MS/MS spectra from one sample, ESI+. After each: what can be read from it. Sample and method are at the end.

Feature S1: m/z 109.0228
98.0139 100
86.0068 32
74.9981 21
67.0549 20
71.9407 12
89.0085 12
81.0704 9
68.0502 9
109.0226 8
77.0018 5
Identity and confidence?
No formula scored well. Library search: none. Elutes at 8.7 min.

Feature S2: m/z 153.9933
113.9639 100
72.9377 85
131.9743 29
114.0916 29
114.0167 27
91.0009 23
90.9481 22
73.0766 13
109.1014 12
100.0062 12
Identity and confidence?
Likely iron adduct ion: FeC3H6N4+. Estimated probability 0.88. Elutes at 9.0 min.

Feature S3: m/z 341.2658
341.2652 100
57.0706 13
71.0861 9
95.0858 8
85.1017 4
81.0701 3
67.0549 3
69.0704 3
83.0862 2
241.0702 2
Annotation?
By mass alone: 95.0858 C7H11+, 85.1017 C6H13+, 83.0862 C6H11+, 81.0701 C6H9+, 71.0861 C5H11+, 69.0704 C5H9+, 67.0549 C5H7+, 57.0706 C4H9+. Candidate ion formulas, none certain: C18H38NaO4+, score 0.25. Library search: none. Elutes at 7.8 min.

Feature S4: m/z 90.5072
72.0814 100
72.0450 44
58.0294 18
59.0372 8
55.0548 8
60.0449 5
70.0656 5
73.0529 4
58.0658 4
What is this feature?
No formula scored well. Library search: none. Elutes at 9.9 min.

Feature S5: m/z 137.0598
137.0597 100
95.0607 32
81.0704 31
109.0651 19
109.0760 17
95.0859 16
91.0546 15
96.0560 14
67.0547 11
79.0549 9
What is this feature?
C8H9O2+; most likely C8H8O2 as [M+H]+. No structure assigned. Elutes at 9.0 min.

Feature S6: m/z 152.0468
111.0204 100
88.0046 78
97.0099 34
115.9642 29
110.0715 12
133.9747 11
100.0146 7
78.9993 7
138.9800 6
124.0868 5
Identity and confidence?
No formula scored well. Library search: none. Elutes at 9.8 min.

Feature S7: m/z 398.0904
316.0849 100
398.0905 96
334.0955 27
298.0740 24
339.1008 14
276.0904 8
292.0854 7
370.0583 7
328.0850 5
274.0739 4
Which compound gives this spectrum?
Candidate ion formulas, none certain: C17H20NO8S+, score 0.47. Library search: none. Elutes at 6.0 min.

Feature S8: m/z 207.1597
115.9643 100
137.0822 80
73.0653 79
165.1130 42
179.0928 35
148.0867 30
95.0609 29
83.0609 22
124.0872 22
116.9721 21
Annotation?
Ion formula probably C10H23O4+. The call may need more than this one scan. Much of the strong signal is not assigned to this ion. Elutes at 10.9 min.

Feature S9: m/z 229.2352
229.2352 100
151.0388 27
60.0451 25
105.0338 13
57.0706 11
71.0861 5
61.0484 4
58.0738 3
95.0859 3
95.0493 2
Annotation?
Composition C14H30NO+; not identified further. The selected precursor is its M+1 isotope peak. Elutes at 6.0 min.

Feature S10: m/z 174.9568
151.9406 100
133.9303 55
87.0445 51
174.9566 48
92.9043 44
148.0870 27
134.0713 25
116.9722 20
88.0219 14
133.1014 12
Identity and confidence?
Likely inorganic or metal-containing ion. Estimated probability 0.80. Elutes at 9.3 min.

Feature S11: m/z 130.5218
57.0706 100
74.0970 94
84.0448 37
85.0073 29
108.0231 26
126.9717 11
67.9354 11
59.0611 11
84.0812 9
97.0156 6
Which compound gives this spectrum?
No formula scored well. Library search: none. Elutes at 9.1 min.

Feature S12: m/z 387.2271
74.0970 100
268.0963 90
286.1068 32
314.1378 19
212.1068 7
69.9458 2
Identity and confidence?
C22H31N2O4+; most likely C22H30N2O4 as [M+H]+. No structure assigned. Estimated probability 0.89. Elutes at 6.0 min.
Peaks: 74.0970 = C4H12N+ | 212.1068 = C14H14NO+ | 286.1068 = C16H16NO4+

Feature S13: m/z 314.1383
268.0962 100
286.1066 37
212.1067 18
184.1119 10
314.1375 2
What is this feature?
[M+H]+ of C18H19NO4, probably Coumarin 314, CCOC(=O)c1cc2cc3c4c(c2oc1=O)CCCN4CCC3. Elutes at 5.9 min.

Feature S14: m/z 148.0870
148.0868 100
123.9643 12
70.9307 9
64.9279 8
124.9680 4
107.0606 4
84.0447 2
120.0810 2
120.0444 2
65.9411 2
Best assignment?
Ion formula probably C8H10N3+. The call may need more than this one scan. Elutes at 7.9 min.

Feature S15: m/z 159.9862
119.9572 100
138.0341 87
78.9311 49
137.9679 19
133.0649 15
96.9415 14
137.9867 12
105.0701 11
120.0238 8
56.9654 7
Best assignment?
No formula scored well. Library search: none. Elutes at 6.2 min.

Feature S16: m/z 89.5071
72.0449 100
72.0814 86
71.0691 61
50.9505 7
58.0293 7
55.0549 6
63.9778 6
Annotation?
No formula scored well. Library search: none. Elutes at 9.3 min.

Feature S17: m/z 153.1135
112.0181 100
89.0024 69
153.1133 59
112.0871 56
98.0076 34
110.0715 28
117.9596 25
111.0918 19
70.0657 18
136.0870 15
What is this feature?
Composition C7H13N4+; not identified further. Elutes at 9.8 min.

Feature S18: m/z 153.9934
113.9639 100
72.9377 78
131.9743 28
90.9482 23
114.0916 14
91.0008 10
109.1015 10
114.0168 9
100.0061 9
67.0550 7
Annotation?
Likely iron adduct ion: FeC3H6N4+. Estimated probability 0.88. Elutes at 8.3 min.

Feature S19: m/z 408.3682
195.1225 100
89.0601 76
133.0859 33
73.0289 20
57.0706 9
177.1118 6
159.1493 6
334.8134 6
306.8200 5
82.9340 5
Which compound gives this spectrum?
[M+NH4]+ of C22H46O5; a weak lead is 2-[2-[2-(2-tetradecoxyethoxy)ethoxy]ethoxy]ethanol, CCCCCCCCCCCCCCOCCOCCOCCOCCO or something close to it. Estimated probability 0.61. Elutes at 8.1 min.
Peaks: 57.0706 = C4H9+ | 73.0289 = C3H5O2+ | 195.1225 = C8H19O5+
Candidates for C22H46O5 [M+NH4]+, with the chance of each: 2-[2-[2-(2-tetradecoxyethoxy)ethoxy]ethoxy]ethanol, CCCCCCCCCCCCCCOCCOCCOCCOCCO, p=0.61 | none of these, p=0.39

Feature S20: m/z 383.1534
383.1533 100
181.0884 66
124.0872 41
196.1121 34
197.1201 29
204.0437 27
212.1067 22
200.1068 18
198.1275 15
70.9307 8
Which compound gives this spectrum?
Ion formula probably C20H23N4O2S+. Estimated probability 0.78. Elutes at 6.1 min.
Peaks: 124.0872 = C6H10N3+ | 197.1201 = C14H15N+• | 198.1275 = C14H16N+ | 200.1068 = C13H14NO+ | 212.1067 = C14H14NO+ | 383.1533 = C20H23N4O2S+ (precursor)

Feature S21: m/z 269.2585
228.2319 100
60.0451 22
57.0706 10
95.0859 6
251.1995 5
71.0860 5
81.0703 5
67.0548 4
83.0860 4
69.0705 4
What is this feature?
Ion formula probably C16H33N2O+. This ion alone may not settle the call. Estimated probability 0.89. Elutes at 7.5 min.
Peaks: 57.0706 = C4H9+ | 60.0451 = C2H6NO+ | 67.0548 = C5H7+ | 71.0860 = C5H11+ | 81.0703 = C6H9+ | 95.0859 = C7H11+ | 228.2319 = C14H30NO+

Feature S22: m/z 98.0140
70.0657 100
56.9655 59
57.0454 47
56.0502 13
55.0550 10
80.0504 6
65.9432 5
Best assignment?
No formula scored well. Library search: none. Elutes at 8.1 min.

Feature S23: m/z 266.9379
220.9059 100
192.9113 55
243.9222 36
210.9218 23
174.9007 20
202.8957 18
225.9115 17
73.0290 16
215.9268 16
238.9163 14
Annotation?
Likely inorganic or metal-containing ion. Estimated probability 0.80. Elutes at 8.7 min.

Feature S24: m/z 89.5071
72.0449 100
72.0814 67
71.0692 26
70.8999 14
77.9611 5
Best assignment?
No formula scored well. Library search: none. Elutes at 8.0 min.

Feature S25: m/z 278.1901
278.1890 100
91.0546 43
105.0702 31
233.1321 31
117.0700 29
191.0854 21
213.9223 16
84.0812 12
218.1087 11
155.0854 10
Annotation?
Mass differences fit C2H7N to 233.1321. Candidate ion formulas, none certain: C20H24N+, score 0.91. Top candidate: [M+H]+ of C20H23N. If C20H24N+: peaks explained: 233.1321 C18H17+, 191.0854 C15H11+, 155.0854 C12H11+, 117.0700 C9H9+, 105.0702 C8H9+, 91.0546 C7H7+, 84.0812 C5H10N+. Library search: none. Elutes at 6.2 min.

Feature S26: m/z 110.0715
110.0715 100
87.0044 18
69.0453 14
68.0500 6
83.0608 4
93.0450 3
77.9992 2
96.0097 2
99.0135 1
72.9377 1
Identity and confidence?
Ion formula probably C5H8N3+. Estimated probability 0.76. Elutes at 9.8 min.
Peaks: 68.0500 = C4H6N+ | 69.0453 = C3H5N2+ | 83.0608 = C4H7N2+ | 93.0450 = C5H5N2+ | 110.0715 = C5H8N3+ (precursor)

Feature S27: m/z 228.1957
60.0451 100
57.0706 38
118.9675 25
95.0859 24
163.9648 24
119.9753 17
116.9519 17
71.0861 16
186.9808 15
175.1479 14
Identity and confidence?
C13H26NO2+; most likely C13H25NO2 as [M+H]+. No structure assigned. Estimated probability 0.78. Elutes at 8.6 min.
Peaks: 57.0706 = C4H9+ | 60.0451 = C2H6NO+ | 71.0861 = C5H11+ | 95.0859 = C7H11+ | 175.1479 = C13H19+

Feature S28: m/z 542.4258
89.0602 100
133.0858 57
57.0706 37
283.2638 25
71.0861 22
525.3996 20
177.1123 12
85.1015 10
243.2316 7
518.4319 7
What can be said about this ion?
[M+NH4]+ of C27H56O9; a weak lead is CCCCCCCCCCCOCCOCCOCCOCCOCCOCCOCCOCCO or something close to it. Estimated probability 0.59. Elutes at 7.1 min.
Peaks: 57.0706 = C4H9+ | 71.0861 = C5H11+ | 85.1015 = C6H13+ | 89.0602 = C4H9O2+ | 133.0858 = C6H13O3+ | 177.1123 = C8H17O4+ | 243.2316 = C15H31O2+ | 283.2638 = C18H35O2+ | 525.3996 = C27H57O9+
Candidates for C27H56O9 [M+NH4]+, with the chance of each: CCCCCCCCCCCOCCOCCOCCOCCOCCOCCOCCOCCO, p=0.59 | none of these, p=0.41

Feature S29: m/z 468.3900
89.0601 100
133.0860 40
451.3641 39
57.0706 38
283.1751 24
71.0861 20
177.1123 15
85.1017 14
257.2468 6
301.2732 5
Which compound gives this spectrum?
[M+NH4]+ of C24H50O7; a weak lead is Hexaethylene glycol monododecyl ether, CCCCCCCCCCCCOCCOCCOCCOCCOCCOCCO or something close to it. Estimated probability 0.56. Elutes at 7.5 min.
Peaks: 57.0706 = C4H9+ | 71.0861 = C5H11+ | 85.1017 = C6H13+ | 283.1751 = C12H27O7+ | 451.3641 = C24H51O7+
Candidates for C24H50O7 [M+NH4]+, with the chance of each: Hexaethylene glycol monododecyl ether, CCCCCCCCCCCCOCCOCCOCCOCCOCCOCCO, p=0.56 | none of these, p=0.44

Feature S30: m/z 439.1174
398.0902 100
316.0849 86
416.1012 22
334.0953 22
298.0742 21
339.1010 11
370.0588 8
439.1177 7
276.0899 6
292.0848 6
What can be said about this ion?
Candidate ion formulas, none certain: C19H23N2O8S+, score 0.20. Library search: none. Elutes at 6.0 min.

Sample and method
MS platform: Q Exactive
Study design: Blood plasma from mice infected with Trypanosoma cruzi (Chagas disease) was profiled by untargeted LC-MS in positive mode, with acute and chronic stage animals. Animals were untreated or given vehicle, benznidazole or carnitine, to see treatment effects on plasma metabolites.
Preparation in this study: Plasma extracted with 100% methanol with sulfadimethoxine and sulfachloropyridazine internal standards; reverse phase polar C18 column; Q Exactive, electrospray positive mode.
Sample metadata: run type: standard; method: polar C18, positive mode, Q Exactive
Data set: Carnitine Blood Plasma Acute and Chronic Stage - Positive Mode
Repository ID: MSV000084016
